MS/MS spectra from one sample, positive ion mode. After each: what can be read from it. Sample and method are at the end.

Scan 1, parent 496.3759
> 50 %: [104.1068 [C5H14NO+]]
4–15 %: [86.0964 [C5H12N+] 124.9995 [C2H6O4P+] 135.0663 152.0704 [C8H10NO2+] 166.0859 [C9H12NO2+] 180.1015 [C10H14NO2+] 184.0730 [C5H15NO4P+] 216.1015 257.1031 436.3204]
≤ 4 %: [60.0811 178.0860 284.1638]
Interpretation: Probably LPC O-17:0, C25H54NO6P, as [M+H]+. (p = 0.76). Retention time: 400 s.

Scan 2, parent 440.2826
> 50 %: [126.0218 [C2H8NO3S+]]
15–50 %: [121.1010 315.2679 [C22H35O+]]
4–15 %: [81.0700 [C6H9+] 93.0698 [C7H9+] 95.0854 [C7H11+] 105.0698 [C8H9+] 107.0854 [C8H11+] 119.0854 [C9H11+] 133.1010 [C10H13+] 135.1166 [C10H15+] 203.1790 [C15H23+] 217.1951 [C16H25+] 297.2572 [C22H33+]]
Interpretation: A weak lead: FA 22:4 amide of taurine, C24H41NO4S, [M+H]+. (p = 0.57). Retention time: 401 s.

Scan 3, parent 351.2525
> 50 %: [161.1323 [C12H17+] 241.1947 [C18H25+] 259.2054 [C18H27O+] 351.2520 [C21H35O4+ precursor]]
15–50 %: [67.0545 [C5H7+] 81.0699 [C6H9+] 93.0697 [C7H9+] 95.0854 [C7H11+] 119.0853 [C9H11+] 121.1010 133.1010 [C10H13+] 135.1165 [C10H15+] 147.1165 [C11H15+] 175.1479 [C13H19+]]
Interpretation: Probably MG 18:4, C21H34O4, as [M+H]+. (p = 0.71). Retention time: 402 s.

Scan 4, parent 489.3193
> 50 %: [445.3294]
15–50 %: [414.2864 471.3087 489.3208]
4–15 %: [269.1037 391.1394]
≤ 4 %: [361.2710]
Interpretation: Precursor loses H2O to 471.3087, CO2 to 445.3294, C2H5NO2 to 414.2864. Ranked ion formulas (unconfirmed): C28H42N4NaO2+ (score 0.17, explains 85%). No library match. Retention time: 403 s.

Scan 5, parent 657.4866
> 50 %: [67.0545 [C5H7+] 81.0699 [C6H9+] 91.0541 [C7H7+] 93.0698 [C7H9+] 95.0854 [C7H11+] 105.0697 [C8H9+] 107.0854 [C8H11+] 117.0697 [C9H9+] 119.0853 [C9H11+] 121.1010 131.0853 [C10H11+] 133.1009 [C10H13+] 145.1009 [C11H13+] 173.1322 [C13H17+]]
Interpretation: Tentative composition C44H65O4+. (p = 0.82). Retention time: 403 s.

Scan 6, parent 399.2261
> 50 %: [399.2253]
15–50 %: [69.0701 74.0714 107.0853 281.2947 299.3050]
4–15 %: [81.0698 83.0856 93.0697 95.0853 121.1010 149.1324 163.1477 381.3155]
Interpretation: Fragments with one fitting formula: 163.1477 C12H19+, 149.1324 C11H17+, 107.0853 C8H11+, 95.0853 C7H11+, 93.0697 C7H9+, 83.0856 C6H11+, 81.0698 C6H9+, 74.0714 C2H8N3+, 69.0701 C5H9+. Formula: undetermined. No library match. Retention time: 403 s.

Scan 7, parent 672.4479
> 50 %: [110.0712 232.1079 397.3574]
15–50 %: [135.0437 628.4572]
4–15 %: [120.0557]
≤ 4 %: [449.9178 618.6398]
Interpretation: Precursor loses CO2 to 628.4572. Fragments with one fitting formula: 120.0557 C6H6N3+, 110.0712 C5H8N3+. Ranked ion formulas (unconfirmed): C40H58N5O4+ (score 0.14, explains 92%). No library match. Retention time: 404 s.

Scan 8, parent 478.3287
> 50 %: [306.3152 [C21H40N+]]
15–50 %: [98.0963 [C6H12N+] 324.3258 [C21H42NO+] 478.3281 [C24H49NO6P+ precursor]]
4–15 %: [62.0604 [C2H8NO+] 81.0699 [C6H9+] 95.0854 [C7H11+] 98.9841 [H4O4P+] 155.0099 [C3H8O5P+] 173.0204 [C3H10O6P+] 198.0524 [C5H13NO5P+] 460.3179 [C24H47NO5P+]]
≤ 4 %: [69.0702]
Interpretation: Probably LPE O-19:2, C24H48NO6P, as [M+H]+. (p = 0.90). Retention time: 404 s.

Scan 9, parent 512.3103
> 50 %: [469.2682 [C23H43NaO6P+]]
15–50 %: [176.9921 [C3H7NaO5P+] 451.2581 [C23H41NaO5P+] 512.3090 [C25H48NNaO6P+ precursor]]
4–15 %: [104.1069 [C5H14NO+] 120.9660 145.9977 [C2H6NNaO3P+] 195.0026 [C3H9NaO6P+] 389.3025 [C23H42NaO3+]]
Interpretation: [M+Na]+ of C25H48NO6P; a weak lead is CCCCCCCCC=CCCCCCCCCC#COCC(O)COP(=O)(O)OCCN or something close to it. (p = 0.51). Retention time: 405 s.
Chance of each structure for C25H48NO6P [M+Na]+: CCCCCCCCC=CCCCCCCCCC#COCC(O)COP(=O)(O)OCCN 51%; none of these 49%

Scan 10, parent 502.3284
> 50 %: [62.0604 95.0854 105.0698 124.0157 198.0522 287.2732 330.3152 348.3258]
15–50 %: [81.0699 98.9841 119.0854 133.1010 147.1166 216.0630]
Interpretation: Ranked ion formulas (unconfirmed): C26H49NO6P+ (score 0.51, explains 100%). If right, neutral C26H48NO6P, [M+H]+. Assuming C26H49NO6P+: main product ions: 348.3258 C23H42NO+, 330.3152 C23H40N+, 287.2732 C21H35+, 216.0630 C5H15NO6P+, 198.0522 C5H13NO5P+, 147.1166 C11H15+, 133.1010 C10H13+, 124.0157 C2H7NO3P+, 119.0854 C9H11+, 105.0698 C8H9+, 98.9841 H4O4P+, 95.0854 C7H11+, 81.0699 C6H9+, 62.0604 C2H8NO+. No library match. Retention time: 406 s.

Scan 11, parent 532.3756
> 50 %: [104.1068 [C5H14NO+]]
15–50 %: [86.0964 [C5H12N+] 124.9996 [C2H6O4P+] 184.0730 [C5H15NO4P+] 532.3751 [C28H55NO6P+ precursor]]
4–15 %: [60.0811 [C3H10N+] 181.0256 [C5H10O5P+] 240.0991 [C8H19NO5P+]]
Interpretation: A weak lead: LPC O-20:3, C28H54NO6P, [M+H]+. (p = 0.80). Retention time: 407 s.

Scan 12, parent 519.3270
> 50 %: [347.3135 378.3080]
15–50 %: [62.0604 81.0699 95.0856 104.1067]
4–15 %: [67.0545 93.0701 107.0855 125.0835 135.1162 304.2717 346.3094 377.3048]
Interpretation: Ion formula C26H49NO7P+; adduct and structure open. What was isolated is the M+1 isotope of that ion. Retention time: 408 s.

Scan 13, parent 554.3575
> 50 %: [104.1069 [C5H14NO+]]
15–50 %: [86.0965 [C5H12N+] 495.2841 [C25H45NaO6P+]]
4–15 %: [116.1068 [C6H14NO+] 146.9816 [C2H5NaO4P+] 554.3581 [C28H54NNaO6P+ precursor]]
Interpretation: C28H54NNaO6P+; most likely C28H54NO6P as [M+Na]+. No structure assigned. (p = 0.97). Retention time: 409 s.

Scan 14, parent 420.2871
> 50 %: [81.0700 [C6H9+] 98.9841 [H4O4P+] 155.0101 [C3H8O5P+]]
15–50 %: [67.0545 [C5H7+] 69.0701 [C5H9+] 83.0856 [C6H11+] 95.0854 [C7H11+] 97.1011 [C7H13+] 109.1011 [C8H13+] 123.1166 [C9H15+]]
4–15 %: [55.0547 [C4H7+] 57.0703 [C4H9+] 111.1166 [C8H15+] 249.2578 [C18H33+]]
Interpretation: Tentative composition C21H43NO5P+. This ion alone may not settle the call. (p = 0.57). Retention time: 410 s.

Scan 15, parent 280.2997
> 50 %: [280.2996 [C19H38N+ precursor]]
4–15 %: [55.0547 [C4H7+] 56.0499 [C3H6N+] 57.0703 [C4H9+] 67.0545 [C5H7+] 69.0701 [C5H9+] 70.0654 [C4H8N+] 81.0699 [C6H9+] 83.0855 [C6H11+] 95.0854 [C7H11+] 97.1011 [C7H13+] 109.1011 [C8H13+]]
≤ 4 %: [71.0858 [C5H11+] 84.0809 [C5H10N+]]
Interpretation: C19H38N+; most likely C19H37N as [M+H]+. No structure assigned. (p = 0.80). Retention time: 412 s.

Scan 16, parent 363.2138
> 50 %: [157.1010 [C12H13+] 363.2124 [C19H32NaO5+ precursor]]
15–50 %: [67.0545 [C5H7+] 69.0701 [C5H9+] 81.0700 [C6H9+] 93.0698 [C7H9+] 95.0854 [C7H11+] 195.1164 [C15H15+] 209.1321 [C16H17+] 211.1477 [C16H19+] 223.1478 [C17H19+] 250.1714]
4–15 %: [97.1011 [C7H13+] 197.1324 [C15H17+]]
Interpretation: C19H32NaO5+; most likely C19H32O5 as [M+Na]+. No structure assigned. This ion alone may not settle the call. (p = 0.79). Retention time: 412 s.

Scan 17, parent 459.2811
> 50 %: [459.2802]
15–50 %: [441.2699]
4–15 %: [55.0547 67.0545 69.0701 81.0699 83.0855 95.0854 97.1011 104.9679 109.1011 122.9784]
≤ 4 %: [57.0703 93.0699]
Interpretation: Precursor loses H2O to 441.2699. Fragments with one fitting formula: 109.1011 C8H13+, 97.1011 C7H13+, 95.0854 C7H11+, 93.0699 C7H9+, 83.0855 C6H11+, 81.0699 C6H9+, 69.0701 C5H9+, 67.0545 C5H7+. Formula: undetermined. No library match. Retention time: 413 s.

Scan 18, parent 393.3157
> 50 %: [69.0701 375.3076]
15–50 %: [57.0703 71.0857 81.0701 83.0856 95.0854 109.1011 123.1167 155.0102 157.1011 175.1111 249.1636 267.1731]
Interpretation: Fragments with one fitting formula: 157.1011 C12H13+, 123.1167 C9H15+, 109.1011 C8H13+, 95.0854 C7H11+, 83.0856 C6H11+, 81.0701 C6H9+, 71.0857 C5H11+, 69.0701 C5H9+, 57.0703 C4H9+. Formula: undetermined. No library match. Retention time: 414 s.

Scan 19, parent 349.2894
> 50 %: [157.1010 [C12H13+] 159.1167 [C12H15+] 179.1428]
15–50 %: [55.0547 [C4H7+] 69.0701 [C5H9+] 81.0699 [C6H9+] 95.0854 [C7H11+] 97.1011 [C7H13+] 123.0802 171.1166 [C13H15+] 293.2092]
4–15 %: [107.0853 [C8H11+] 121.1010 135.1166 [C10H15+]]
Interpretation: Tentative composition C26H37+. May be an in-source fragment. (p = 0.83). Retention time: 415 s.

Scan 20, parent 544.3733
> 50 %: [104.1068 [C5H14NO+] 485.2994 [C24H47NaO6P+]]
15–50 %: [86.0964 [C5H12N+]]
4–15 %: [146.9816 [C2H5NaO4P+] 544.3726 [C27H56NNaO6P+ precursor]]
≤ 4 %: [168.0781]
Interpretation: Probably LPC O-19:1, C27H56NO6P, as [M+Na]+. (p = 0.80). Retention time: 417 s.

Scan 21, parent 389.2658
> 50 %: [371.2552 [C22H36NaO3+] 389.2657 [C22H38NaO4+ precursor]]
15–50 %: [157.1010 [C12H13+] 223.1479]
4–15 %: [69.0701 [C5H9+] 81.0699 [C6H9+] 95.0855 [C7H11+] 97.1011 [C7H13+] 109.1011 [C8H13+] 195.1165 [C15H15+] 209.1322 [C16H17+] 211.1477 [C16H19+] 221.1321 249.1632]
Interpretation: C22H38NaO4+; most likely C22H38O4 as [M+Na]+. No structure assigned. A better scan would help confirm this. (p = 0.87). Retention time: 419 s.
Chance of each structure for C22H38O4 [M+Na]+: C=CC(O)(CC=CC1C(O)CC(=O)C1CCCCCCCO)CCCC 18%; CCCCCC(O)C=CC1C(CCCCCCC(=O)O)=C(CC)CC1O 6%; 7-[2-(3-hydroxydec-1-enyl)-5-oxocyclopentyl]heptanoic acid, CCCCCCCC(O)C=CC1CCC(=O)C1CCCCCCC(=O)O 5%; CCCCC(C)(O)CC=CC1C(O)CC(=O)C1CCCCCCC(C)=O 4%; none of these 67%

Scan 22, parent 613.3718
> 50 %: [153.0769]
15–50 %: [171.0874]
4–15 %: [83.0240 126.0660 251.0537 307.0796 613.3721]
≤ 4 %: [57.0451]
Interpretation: Ranked ion formulas (unconfirmed): C30H54N4O7P+ (score 0.80, explains 97%). If right, neutral C30H53N4O7P, [M+H]+. Assuming C30H54N4O7P+: peaks explained: 307.0796 C9H16N4O6P+, 251.0537 C6H12N4O5P+, 171.0874 C6H11N4O2+, 153.0769 C6H9N4O+, 126.0660 C5H8N3O+, 83.0240 C3H3N2O+. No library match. Retention time: 420 s.

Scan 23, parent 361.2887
> 50 %: [361.2885 [C27H37+ precursor]]
15–50 %: [69.0701 [C5H9+] 249.1634 [C19H21+] 250.1712 [C19H22+•] 251.1790 [C19H23+]]
4–15 %: [81.0699 [C6H9+] 95.0854 [C7H11+] 111.1166 [C8H15+] 157.1010 [C12H13+] 195.1164 [C15H15+] 209.1321 [C16H17+] 211.1478 [C16H19+] 223.1478 [C17H19+] 235.1478 [C18H19+]]
Interpretation: Tentative composition C27H37+. (p = 0.78). Retention time: 420 s.

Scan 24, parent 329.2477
> 50 %: [329.2469 [C22H33O2+ precursor]]
15–50 %: [81.0699 [C6H9+] 91.0541 [C7H7+] 93.0698 [C7H9+] 117.0697 [C9H9+] 131.0853 [C10H11+] 145.1010 [C11H13+]]
4–15 %: [95.0854 [C7H11+] 105.0696 [C8H9+] 107.0854 [C8H11+] 119.0853 [C9H11+] 121.1009 269.2257 [C20H29+] 311.2363 [C22H31O+]]
Interpretation: Probably FA 22:5;O, C22H34O3, as [M+H-H2O]+. (p = 0.83). Retention time: 422 s.

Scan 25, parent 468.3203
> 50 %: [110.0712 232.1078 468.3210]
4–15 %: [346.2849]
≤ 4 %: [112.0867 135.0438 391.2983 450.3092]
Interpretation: Fragments with one fitting formula: 110.0712 C5H8N3+. Ranked ion formulas (unconfirmed): C28H42N3O3+ (score 0.27, explains 92%). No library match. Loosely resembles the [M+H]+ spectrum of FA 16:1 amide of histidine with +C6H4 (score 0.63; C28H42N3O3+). Retention time: 423 s.

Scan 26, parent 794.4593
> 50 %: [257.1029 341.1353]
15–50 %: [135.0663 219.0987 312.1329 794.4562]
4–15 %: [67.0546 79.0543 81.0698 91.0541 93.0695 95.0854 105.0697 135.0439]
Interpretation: Fragments with one fitting formula: 135.0663 C6H7N4+, 105.0697 C8H9+, 95.0854 C7H11+, 93.0695 C7H9+, 91.0541 C7H7+, 81.0698 C6H9+, 79.0543 C6H7+, 67.0546 C5H7+. Formula: undetermined. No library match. Retention time: 424 s.

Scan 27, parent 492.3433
> 50 %: [320.3308 [C22H42N+]]
15–50 %: [98.0963 [C6H12N+] 338.3414 [C22H44NO+] 448.3483 474.3302 492.3453 [C25H51NO6P+ precursor]]
4–15 %: [81.0699 [C6H9+] 95.0854 [C7H11+] 98.9839 [H4O4P+] 109.1012 [C8H13+] 155.0103 [C3H8O5P+] 173.0207 [C3H10O6P+] 417.3070]
≤ 4 %: [62.0604]
Interpretation: Probably LPE O-20:2, C25H50NO6P, as [M+H]+. (p = 0.90). Retention time: 425 s.

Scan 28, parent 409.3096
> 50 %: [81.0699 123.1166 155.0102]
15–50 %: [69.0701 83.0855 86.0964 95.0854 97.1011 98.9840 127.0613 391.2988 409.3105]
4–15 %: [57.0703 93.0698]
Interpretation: Precursor loses H2O to 391.2988. Fragments with one fitting formula: 123.1166 C9H15+, 97.1011 C7H13+, 95.0854 C7H11+, 93.0698 C7H9+, 86.0964 C5H12N+, 83.0855 C6H11+, 81.0699 C6H9+, 69.0701 C5H9+, 57.0703 C4H9+. Formula: undetermined. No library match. Retention time: 426 s.

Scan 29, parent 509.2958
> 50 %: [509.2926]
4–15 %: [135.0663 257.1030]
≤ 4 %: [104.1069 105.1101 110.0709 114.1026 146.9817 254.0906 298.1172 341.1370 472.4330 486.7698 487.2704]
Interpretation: Fragments with one fitting formula: 135.0663 C6H7N4+, 114.1026 C5H12N3+, 110.0709 C5H8N3+, 104.1069 C5H14NO+. Formula: undetermined. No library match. Retention time: 427 s.

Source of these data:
Source given for the study: environmental samples
Acquired on: Q Exactive
Method: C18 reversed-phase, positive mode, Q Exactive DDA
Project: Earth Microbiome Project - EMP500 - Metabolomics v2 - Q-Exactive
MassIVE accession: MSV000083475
